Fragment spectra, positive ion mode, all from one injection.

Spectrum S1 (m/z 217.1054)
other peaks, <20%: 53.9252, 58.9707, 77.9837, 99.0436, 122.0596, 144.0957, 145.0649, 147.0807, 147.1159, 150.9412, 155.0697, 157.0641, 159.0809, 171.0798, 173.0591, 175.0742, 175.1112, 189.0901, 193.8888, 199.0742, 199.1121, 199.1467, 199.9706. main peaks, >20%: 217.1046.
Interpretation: Low-mass fragments fit 155.0697 C8H11O3+, 122.0596 C7H8NO+, 99.0436 C5H7O2+. RT 0.9 min.

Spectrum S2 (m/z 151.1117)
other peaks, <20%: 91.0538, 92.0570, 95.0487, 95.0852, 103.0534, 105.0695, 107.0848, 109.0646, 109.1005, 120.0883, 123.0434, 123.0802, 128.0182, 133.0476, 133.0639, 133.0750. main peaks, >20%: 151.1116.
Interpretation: The ion is C10H15O+. RT 1.3 min.

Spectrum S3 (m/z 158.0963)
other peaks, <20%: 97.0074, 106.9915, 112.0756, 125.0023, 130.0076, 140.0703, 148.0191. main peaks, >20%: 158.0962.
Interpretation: Best ion formula, uncertain: C11H12N+. This ion alone may not settle the call. RT 1.5 min.

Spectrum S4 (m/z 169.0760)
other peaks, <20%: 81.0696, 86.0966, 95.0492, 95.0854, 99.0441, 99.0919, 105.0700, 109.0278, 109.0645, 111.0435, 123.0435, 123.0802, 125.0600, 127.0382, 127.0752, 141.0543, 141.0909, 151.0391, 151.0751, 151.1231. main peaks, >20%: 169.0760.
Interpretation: Low-mass fragments fit 105.0700 C8H9+, 95.0854 C7H11+, 86.0966 C5H12N+, 81.0696 C6H9+. RT 2.2 min.

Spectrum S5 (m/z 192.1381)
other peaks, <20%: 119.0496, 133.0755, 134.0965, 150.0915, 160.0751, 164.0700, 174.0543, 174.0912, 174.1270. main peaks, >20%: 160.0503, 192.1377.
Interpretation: Best ion formula, uncertain: C12H18NO+. This ion alone may not settle the call. RT 2.4 min.

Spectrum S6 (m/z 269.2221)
other peaks, <20%: 76.0390 [C2H6NO2+], 109.1009, 121.1009 [C9H13+], 135.1166 [C10H15+], 194.1902, 237.1959, 253.1989. main peaks, >20%: 81.0695 [C6H9+], 95.0852 [C7H11+], 177.1635 [C13H21+], 252.1955 [C15H26NO2+], 269.2219 [C15H29N2O2+ precursor].
Interpretation: Likely formula C15H28N2O2 ([M+H]+, ion C15H29N2O2+). RT 4.3 min.

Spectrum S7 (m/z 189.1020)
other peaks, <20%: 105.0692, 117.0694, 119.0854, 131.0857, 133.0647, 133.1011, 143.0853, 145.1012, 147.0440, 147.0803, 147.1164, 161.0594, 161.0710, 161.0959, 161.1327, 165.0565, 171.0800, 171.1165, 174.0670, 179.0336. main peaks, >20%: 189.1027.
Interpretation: Likely formula C11H12N2O ([M+H]+, ion C11H13N2O+). RT 4.9 min.

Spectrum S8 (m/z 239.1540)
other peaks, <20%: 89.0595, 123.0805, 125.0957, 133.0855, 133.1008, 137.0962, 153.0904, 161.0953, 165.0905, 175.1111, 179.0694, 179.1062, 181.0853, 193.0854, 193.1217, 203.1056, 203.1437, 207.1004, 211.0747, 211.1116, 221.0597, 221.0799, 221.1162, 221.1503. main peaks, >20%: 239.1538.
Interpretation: Low-mass fragments fit 133.1008 C10H13+. RT 5.5 min.

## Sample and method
Source given for the study: environmental samples
MS platform: LTQ Orbitrap Elite
Latitude and longitude as deposited: 32.63 N, 117.14 W
Setting: coastal air
Material: aerosol
Method: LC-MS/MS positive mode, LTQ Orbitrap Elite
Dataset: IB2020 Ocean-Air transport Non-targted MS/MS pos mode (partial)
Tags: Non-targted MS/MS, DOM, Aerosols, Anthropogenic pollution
